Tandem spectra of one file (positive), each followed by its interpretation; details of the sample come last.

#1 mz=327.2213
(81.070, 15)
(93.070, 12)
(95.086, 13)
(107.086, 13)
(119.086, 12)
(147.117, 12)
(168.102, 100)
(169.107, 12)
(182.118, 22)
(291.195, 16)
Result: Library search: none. No formula scored well. By mass alone: 147.117 C11H15+, 119.086 C9H11+, 107.086 C8H11+, 95.086 C7H11+, 93.070 C7H9+, 81.070 C6H9+. Eluted at 3.1 min.

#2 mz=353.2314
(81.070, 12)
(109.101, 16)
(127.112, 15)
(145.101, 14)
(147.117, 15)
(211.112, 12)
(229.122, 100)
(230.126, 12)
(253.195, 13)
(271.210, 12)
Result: Ion C20H33O5+, likely [M+H]+ of C20H32O5; structure open. Some main peaks are unassigned, so the spectrum may be mixed. Eluted at 3.2 min.

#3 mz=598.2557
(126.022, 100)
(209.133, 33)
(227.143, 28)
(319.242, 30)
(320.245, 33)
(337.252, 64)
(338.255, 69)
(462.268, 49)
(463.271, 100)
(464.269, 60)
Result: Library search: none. No formula scored well. Eluted at 3.2 min.

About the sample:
Source: Mus musculus
Mass spectrometer: Q-Exactive
Preparation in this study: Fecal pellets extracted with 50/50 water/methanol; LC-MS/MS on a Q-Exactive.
Latitude and longitude as deposited: 32.84 N, 117.26 W
Time: collection 11
Medium: high-fat diet
Extract: 50/50 water/methanol
Setting: On counter
Dose: 8 weeks
Material: feces
Genotype: LDLR knockout
Cage: 3
Treatment: room air control
Data set: Mouse Fecal Metabolites
MassIVE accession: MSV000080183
